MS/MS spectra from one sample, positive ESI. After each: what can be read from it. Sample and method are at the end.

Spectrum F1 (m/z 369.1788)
large, > 30 %: 116.071 [C5H10NO2+], 70.065 [C4H8N+], 84.081 [C5H10N+], 197.092 [C9H13N2O3+]. medium, 5–30 %: 127.086 [C6H11N2O+], 173.092 [C7H13N2O3+], 72.081 [C4H10N+], 99.092 [C5H11N2+], 155.081 [C7H11N2O2+], 86.096 [C5H12N+].
Ion C16H25N4O6+, likely [M+H]+ of C16H24N4O6; structure open. Confidence 0.83. Retention time: 3.3 min.

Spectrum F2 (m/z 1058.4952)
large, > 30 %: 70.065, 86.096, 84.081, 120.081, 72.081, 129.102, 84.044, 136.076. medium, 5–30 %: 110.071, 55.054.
By mass alone: 136.076 C8H10NO+, 129.102 C6H13N2O+, 120.081 C8H10N+, 86.096 C5H12N+, 84.081 C5H10N+, 84.044 C4H6NO+, 72.081 C4H10N+, 70.065 C4H8N+, 55.054 C4H7+. Possible markers: 136.076 (tyrosine immonium), 120.081 (phenylalanine immonium), 86.096 (leucine or isoleucine immonium). Retention time: 5.0 min.

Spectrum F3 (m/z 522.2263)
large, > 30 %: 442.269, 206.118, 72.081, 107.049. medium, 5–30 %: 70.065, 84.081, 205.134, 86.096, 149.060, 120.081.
Neutral losses: SO3 to 442.269. By mass alone: 120.081 C8H10N+, 107.049 C7H7O+, 86.096 C5H12N+, 84.081 C5H10N+, 72.081 C4H10N+, 70.065 C4H8N+. Possible markers: 84.081 (lysine or pipecolate immonium), 70.065 (proline immonium). Retention time: 3.8 min.

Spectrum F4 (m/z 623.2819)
large, > 30 %: 146.060 [C9H8NO+], 136.076 [C8H10NO+], 188.070 [C11H10NO2+], 273.123 [C15H17N2O3+]. medium, 5–30 %: 70.065 [C4H8N+], 159.092 [C10H11N2+], 205.097 [C11H13N2O2+], 84.081 [C5H10N+], 588.243 [C31H34N5O7+ loss of H2O + NH3], 86.096 [C5H12N+].
Ion formula probably C31H39N6O8+. Confidence 0.76. Retention time: 4.3 min.

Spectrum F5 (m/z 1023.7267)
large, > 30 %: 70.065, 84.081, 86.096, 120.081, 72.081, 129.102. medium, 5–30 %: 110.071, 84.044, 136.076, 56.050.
By mass alone: 136.076 C8H10NO+, 129.102 C6H13N2O+, 120.081 C8H10N+, 110.071 C5H8N3+, 86.096 C5H12N+, 84.081 C5H10N+, 84.044 C4H6NO+, 72.081 C4H10N+, 70.065 C4H8N+, 56.050 C3H6N+. Possible markers: 136.076 (tyrosine immonium), 120.081 (phenylalanine immonium), 110.071 (histidine immonium). Retention time: 5.0 min.

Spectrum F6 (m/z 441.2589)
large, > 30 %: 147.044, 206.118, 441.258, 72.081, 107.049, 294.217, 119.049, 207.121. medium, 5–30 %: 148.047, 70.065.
Ion C25H34N3O4+, likely [M+H]+ of C25H33N3O4; structure open. The selected precursor is its M+1 isotope peak. Confidence 0.77. Retention time: 3.8 min.

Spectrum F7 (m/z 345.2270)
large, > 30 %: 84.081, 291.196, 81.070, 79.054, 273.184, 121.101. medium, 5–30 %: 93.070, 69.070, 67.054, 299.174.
Neutral losses: 3 H2O to 291.196. By mass alone: 121.101 C9H13+, 93.070 C7H9+, 84.081 C5H10N+, 81.070 C6H9+, 79.054 C6H7+, 69.070 C5H9+, 67.054 C5H7+. Possible markers: 84.081 (lysine or pipecolate immonium). Retention time: 5.2 min.

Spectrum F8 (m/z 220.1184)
large, > 30 %: 90.055 [C3H8NO2+], 220.118 [C9H18NO5+ precursor], 136.062, 202.107 [C9H16NO4+ loss of H2O]. medium, 5–30 %: 124.076 [C7H10NO+ loss of C2H8O4], 98.024 [C4H4NO2+], 184.097 [C9H14NO3+ loss of 2 H2O], 72.044 [C3H6NO+], 116.034 [C4H6NO3+ from *C(=O)NCCC(=O)O], 142.086 [C7H12NO2+ loss of C2H6O3].
[M+H]+ of C9H17NO5, probably pantothenic acid, CC(C)(CO)C(O)C(=O)NCCC(=O)O. Confidence 0.83. Retention time: 2.8 min.
Candidates for C9H17NO5 [M+H]+, with the chance of each: pantothenic acid, CC(C)(CO)C(O)C(=O)NCCC(=O)O: 83%; something else: 17%

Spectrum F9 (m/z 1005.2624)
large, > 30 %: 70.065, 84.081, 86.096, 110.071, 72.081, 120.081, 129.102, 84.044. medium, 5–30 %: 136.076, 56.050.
By mass alone: 136.076 C8H10NO+, 129.102 C6H13N2O+, 120.081 C8H10N+, 110.071 C5H8N3+, 86.096 C5H12N+, 84.081 C5H10N+, 84.044 C4H6NO+, 72.081 C4H10N+, 70.065 C4H8N+, 56.050 C3H6N+. Possible markers: 136.076 (tyrosine immonium), 120.081 (phenylalanine immonium), 110.071 (histidine immonium). Retention time: 5.2 min.

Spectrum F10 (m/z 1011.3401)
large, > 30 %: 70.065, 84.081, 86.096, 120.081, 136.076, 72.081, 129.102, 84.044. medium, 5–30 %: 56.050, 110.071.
By mass alone: 136.076 C8H10NO+, 129.102 C6H13N2O+, 120.081 C8H10N+, 86.096 C5H12N+, 84.081 C5H10N+, 84.044 C4H6NO+, 72.081 C4H10N+, 70.065 C4H8N+, 56.050 C3H6N+. Possible markers: 136.076 (tyrosine immonium), 120.081 (phenylalanine immonium), 86.096 (leucine or isoleucine immonium). Retention time: 5.0 min.

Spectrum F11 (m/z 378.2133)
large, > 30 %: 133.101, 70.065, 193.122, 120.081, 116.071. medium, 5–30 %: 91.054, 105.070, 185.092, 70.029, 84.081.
By mass alone: 133.101 C10H13+, 120.081 C8H10N+, 116.071 C5H10NO2+, 105.070 C8H9+, 91.054 C7H7+, 84.081 C5H10N+, 70.065 C4H8N+, 70.029 C3H4NO+. Possible markers: 120.081 (phenylalanine immonium), 91.054 (benzyl or tropylium), 70.065 (proline immonium). Retention time: 3.7 min.

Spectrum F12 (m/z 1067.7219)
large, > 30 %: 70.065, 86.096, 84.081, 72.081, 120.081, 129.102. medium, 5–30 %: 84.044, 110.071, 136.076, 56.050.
By mass alone: 136.076 C8H10NO+, 129.102 C6H13N2O+, 120.081 C8H10N+, 86.096 C5H12N+, 84.081 C5H10N+, 84.044 C4H6NO+, 72.081 C4H10N+, 70.065 C4H8N+, 56.050 C3H6N+. Possible markers: 136.076 (tyrosine immonium), 120.081 (phenylalanine immonium), 86.096 (leucine or isoleucine immonium). Retention time: 5.1 min.

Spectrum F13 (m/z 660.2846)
large, > 30 %: 70.065 [C4H8N+], 86.096 [C5H12N+], 70.029 [C3H4NO+], 545.220, 84.081 [C5H10N+], 517.224 [C20H33N6O10+], 116.071 [C5H10NO2+], 527.206 [C18H33N5O13+•], 84.044 [C4H6NO+]. medium, 5–30 %: 127.050 [C5H7N2O2+].
Ion C26H42N7O13+, likely [M+H]+ of C26H41N7O13; structure open. Confidence 0.87. Retention time: 3.5 min.

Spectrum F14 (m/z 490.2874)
large, > 30 %: 86.096 [C5H12N+], 137.060 [C8H9O2+], 120.081 [C8H10N+], 445.233 [C22H34N2NaO6+ loss of C2H7N], 72.081 [C4H10N+], 250.143 [C14H20NO3+], 261.160 [C15H21N2O2+]. medium, 5–30 %: 267.170 [C14H23N2O3+], 116.071 [C5H10NO2+], 233.165 [C14H21N2O+].
Ion formula probably C24H41N3NaO6+. Another ion of the same compound would help confirm this. Confidence 0.57. Retention time: 4.6 min.

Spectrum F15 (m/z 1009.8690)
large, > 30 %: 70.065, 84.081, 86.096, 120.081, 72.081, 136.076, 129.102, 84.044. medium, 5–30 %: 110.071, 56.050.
By mass alone: 136.076 C8H10NO+, 129.102 C6H13N2O+, 120.081 C8H10N+, 86.096 C5H12N+, 84.081 C5H10N+, 84.044 C4H6NO+, 72.081 C4H10N+, 70.065 C4H8N+, 56.050 C3H6N+. Possible markers: 136.076 (tyrosine immonium), 120.081 (phenylalanine immonium), 86.096 (leucine or isoleucine immonium). Retention time: 5.1 min.

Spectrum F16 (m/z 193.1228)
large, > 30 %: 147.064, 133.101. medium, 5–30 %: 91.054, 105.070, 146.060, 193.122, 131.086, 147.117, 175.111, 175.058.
Ion formula C12H17O2+; adduct and structure open. Retention time: 3.7 min.

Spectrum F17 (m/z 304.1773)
large, > 30 %: 304.177 [C15H22N5O2+ precursor], 86.096 [C5H12N+], 245.128 [C14H17N2O2+ loss of CH5N3], 132.102 [C6H14NO2+], 98.060 [C5H8NO+], 217.133 [C13H17N2O+ loss of C2H5N3O]. medium, 5–30 %: 70.029 [C3H4NO+], 84.081 [C5H10N+], 240.134, 70.065 [C4H8N+].
Ion C15H22N5O2+, likely [M+H]+ of C15H21N5O2; structure open. Confidence 0.74. Retention time: 2.8 min.
Candidates for C15H21N5O2 [M+H]+, with the chance of each: N=C(N)NCCCC1NC(=O)C(Cc2ccccc2)NC1=O: 48%; something else: 52%

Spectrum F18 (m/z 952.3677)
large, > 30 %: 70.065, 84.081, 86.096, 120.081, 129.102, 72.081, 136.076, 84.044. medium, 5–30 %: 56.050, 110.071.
By mass alone: 136.076 C8H10NO+, 120.081 C8H10N+, 110.071 C5H8N3+, 86.096 C5H12N+, 84.081 C5H10N+, 84.044 C4H6NO+, 72.081 C4H10N+, 70.065 C4H8N+, 56.050 C3H6N+. Possible markers: 136.076 (tyrosine immonium), 120.081 (phenylalanine immonium), 110.071 (histidine immonium). Retention time: 5.1 min.

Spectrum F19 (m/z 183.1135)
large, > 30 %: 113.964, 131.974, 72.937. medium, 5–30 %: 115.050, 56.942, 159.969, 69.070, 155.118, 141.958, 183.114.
Ion formula probably C9H15N2O2+. Possibly formed in the source. Much of the strong signal is not assigned to this ion. Retention time: 3.0 min.

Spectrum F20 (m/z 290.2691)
large, > 30 %: 290.269 [C16H36NO3+ precursor], 228.232 [C14H30NO+ loss of C2H6O2]. medium, 5–30 %: 88.076 [C4H10NO+], 70.065 [C4H8N+], 102.091 [C5H12NO+], 57.070 [C4H9+]. small, ≤ 5 %: 272.258 [C16H34NO2+ loss of H2O], 184.206 [C12H26N+], 71.086, 85.101.
Tentatively 2-[decyl-[2-(2-hydroxyethoxy)ethyl]amino]ethanol, CCCCCCCCCCN(CCO)CCOCCO or a related isomer (C16H35NO3, [M+H]+). Likely class: Organonitrogen compounds. Confidence 0.69. Retention time: 5.3 min.
Candidates for C16H35NO3 [M+H]+, with the chance of each: 2-[decyl-[2-(2-hydroxyethoxy)ethyl]amino]ethanol, CCCCCCCCCCN(CCO)CCOCCO: 69%; something else: 31%

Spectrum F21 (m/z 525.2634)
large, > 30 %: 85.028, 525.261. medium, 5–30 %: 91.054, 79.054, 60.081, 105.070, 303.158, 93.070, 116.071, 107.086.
By mass alone: 116.071 C5H10NO2+, 107.086 C8H11+, 105.070 C8H9+, 93.070 C7H9+, 91.054 C7H7+, 85.028 C4H5O2+, 79.054 C6H7+, 60.081 C3H10N+. Possible markers: 91.054 (benzyl or tropylium), 85.028 (the acylcarnitine marker). Tentative formulas, best first: C26H41N2O7S+, score 0.19. Retention time: 5.1 min.

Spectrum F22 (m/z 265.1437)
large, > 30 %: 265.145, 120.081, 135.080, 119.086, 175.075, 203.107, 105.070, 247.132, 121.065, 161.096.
Neutral losses: C6H10O4 to 119.086. By mass alone: 135.080 C9H11O+, 121.065 C8H9O+, 120.081 C8H10N+, 119.086 C9H11+, 105.070 C8H9+. Possible markers: 120.081 (phenylalanine immonium). Retention time: 3.4 min.

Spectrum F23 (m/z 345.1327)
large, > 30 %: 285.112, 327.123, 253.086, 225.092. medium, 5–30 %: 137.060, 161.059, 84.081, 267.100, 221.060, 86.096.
Neutral losses: C2H4O2 to 285.112. By mass alone: 86.096 C5H12N+, 84.081 C5H10N+. Possible markers: 86.096 (leucine or isoleucine immonium), 84.081 (lysine or pipecolate immonium). Retention time: 4.3 min.

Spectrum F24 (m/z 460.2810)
large, > 30 %: 415.222 [C23H31N2O5+ loss of C2H7N], 72.081 [C4H10N+], 137.060 [C8H9O2+], 220.133 [C13H18NO2+], 107.049 [C7H7O+], 250.144 [C14H20NO3+]. medium, 5–30 %: 267.170 [C14H23N2O3+], 237.160 [C13H21N2O2+], 84.081 [C5H10N+], 179.071 [C10H11O3+].
Ion formula probably C25H38N3O5+. Another ion of the same compound would help confirm this. Confidence 0.54. Retention time: 4.4 min.

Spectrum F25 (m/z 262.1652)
large, > 30 %: 200.201, 88.076, 227.128 [C12H19O4+ loss of H2O + NH3]. medium, 5–30 %: 70.065, 102.091, 57.070 [C4H9+], 191.107 [C12H15O2+ loss of H9NO3], 181.122 [C11H17O2+ loss of CH7NO3], 111.044 [C6H7O2+], 163.112 [C11H15O+ loss of CH9NO4].
Ion formula C12H24NO5+; adduct and structure open. Confidence 0.98. Retention time: 4.7 min.

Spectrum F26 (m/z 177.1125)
large, > 30 %: 87.044 [C4H7O2+ loss of C4H10O2]. medium, 5–30 %: 145.029, 91.054 [C7H7+ loss of CH10O4], 117.034, 89.039 [C7H5+ loss of CH12O4], 55.935. small, ≤ 5 %: 146.961, 136.076, 128.951, 149.060.
Ion C8H17O4+, likely [M+H]+ of C8H16O4; structure open. A better scan would help confirm this. Confidence 0.93. Retention time: 4.3 min.
Candidates for C8H16O4 [M+H]+, with the chance of each: 2-(2-ethoxyethoxy)ethyl acetate, CCOCCOCCOC(C)=O: 42%; something else: 58%

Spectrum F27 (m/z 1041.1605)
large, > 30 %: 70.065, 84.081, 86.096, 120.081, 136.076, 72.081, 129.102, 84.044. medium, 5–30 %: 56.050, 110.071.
By mass alone: 136.076 C8H10NO+, 120.081 C8H10N+, 110.071 C5H8N3+, 86.096 C5H12N+, 84.081 C5H10N+, 84.044 C4H6NO+, 72.081 C4H10N+, 70.065 C4H8N+, 56.050 C3H6N+. Possible markers: 136.076 (tyrosine immonium), 120.081 (phenylalanine immonium), 110.071 (histidine immonium). Retention time: 5.0 min.

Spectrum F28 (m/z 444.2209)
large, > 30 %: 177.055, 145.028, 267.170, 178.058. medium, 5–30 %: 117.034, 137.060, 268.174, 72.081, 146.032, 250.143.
Ion formula probably C24H31N2O6+. The selected precursor is its M+1 isotope peak. Confidence 0.79. Retention time: 4.6 min.

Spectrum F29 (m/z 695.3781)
large, > 30 %: 462.267, 480.277, 126.022 [C2H8NO3S+], 498.288 [C26H44NO6S+]. medium, 5–30 %: 337.252, 319.242, 209.133, 227.143 [C16H19O+], 213.163 [C16H21+], 199.149 [C15H19+].
Tentatively CC(CCC(=O)NCCS(=O)(=O)O)C1CCC2C3C(O)CC4CC(OC5OC(CO)C(O)C(O)C5O)CCC4(C)C3CC(O)C12C or a related isomer (C32H55NO12S, [M+NH4]+). Likely class: Steroids and steroid derivatives. Confidence 0.52. Retention time: 5.3 min.
Candidates for C32H55NO12S [M+NH4]+, with the chance of each: CC(CCC(=O)NCCS(=O)(=O)O)C1CCC2C3C(O)CC4CC(OC5OC(CO)C(O)C(O)C5O)CCC4(C)C3CC(O)C12C: 20%; something else: 80%

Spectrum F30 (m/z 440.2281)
large, > 30 %: 167.070 [C9H11O3+]. medium, 5–30 %: 193.086 [C11H13O3+], 163.075 [C10H11O2+], 405.190 [C22H29O7+ loss of H2O + NH3], 355.154 [C21H23O5+ loss of CH11NO3], 387.180 [C22H27O6+ loss of 2 H2O + NH3], 107.049 [C7H7O+], 161.060 [C10H9O2+], 131.049 [C9H7O+]. small, ≤ 5 %: 123.044 [C7H7O2+].
Tentatively 5,5'-Dimethoxysecoisolariciresinol, COc1cc(CC(CO)C(CO)Cc2cc(OC)c(O)c(OC)c2)cc(OC)c1O (C22H30O8, [M+NH4]+). Likely class: Dibenzylbutane lignans. Confidence 0.53. Retention time: 4.4 min.
Candidates for C22H30O8 [M+NH4]+, with the chance of each: 5,5'-Dimethoxysecoisolariciresinol, COc1cc(CC(CO)C(CO)Cc2cc(OC)c(O)c(OC)c2)cc(OC)c1O: 53%; something else: 47%

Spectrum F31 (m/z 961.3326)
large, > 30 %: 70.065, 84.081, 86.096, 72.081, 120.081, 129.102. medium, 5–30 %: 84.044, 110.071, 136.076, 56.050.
By mass alone: 136.076 C8H10NO+, 120.081 C8H10N+, 110.071 C5H8N3+, 86.096 C5H12N+, 84.081 C5H10N+, 84.044 C4H6NO+, 72.081 C4H10N+, 70.065 C4H8N+, 56.050 C3H6N+. Possible markers: 136.076 (tyrosine immonium), 120.081 (phenylalanine immonium), 110.071 (histidine immonium). Retention time: 5.2 min.

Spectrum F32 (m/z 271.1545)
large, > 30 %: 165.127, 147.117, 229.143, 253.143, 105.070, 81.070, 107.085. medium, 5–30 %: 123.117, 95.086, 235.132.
Neutral losses: H2O to 253.143, 2 H2O to 235.132, C2H2O to 229.143. By mass alone: 165.127 C11H17O+, 147.117 C11H15+, 123.117 C9H15+, 107.085 C8H11+, 105.070 C8H9+, 95.086 C7H11+, 81.070 C6H9+. Retention time: 4.8 min.

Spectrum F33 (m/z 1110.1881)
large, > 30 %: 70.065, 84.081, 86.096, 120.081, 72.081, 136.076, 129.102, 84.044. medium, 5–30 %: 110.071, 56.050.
By mass alone: 136.076 C8H10NO+, 120.081 C8H10N+, 110.071 C5H8N3+, 86.096 C5H12N+, 84.081 C5H10N+, 84.044 C4H6NO+, 72.081 C4H10N+, 70.065 C4H8N+, 56.050 C3H6N+. Possible markers: 136.076 (tyrosine immonium), 120.081 (phenylalanine immonium), 110.071 (histidine immonium). Retention time: 5.0 min.

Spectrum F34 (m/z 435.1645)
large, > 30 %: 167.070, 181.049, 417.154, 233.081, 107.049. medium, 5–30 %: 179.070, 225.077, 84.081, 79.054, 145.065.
Neutral losses: H2O to 417.154. By mass alone: 84.081 C5H10N+, 79.054 C6H7+. Possible markers: 84.081 (lysine or pipecolate immonium). Tentative formulas, best first: C21H24N4NaO5+, score 0.14. Retention time: 4.5 min.

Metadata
Species: Mus musculus
Mass spectrometer: Q Exactive
Study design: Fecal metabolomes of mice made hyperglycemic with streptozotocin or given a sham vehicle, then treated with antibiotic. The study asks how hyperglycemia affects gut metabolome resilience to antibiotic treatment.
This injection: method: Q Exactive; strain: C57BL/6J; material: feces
Data set: Hyperglycemic Gut Antibiotic Resilience
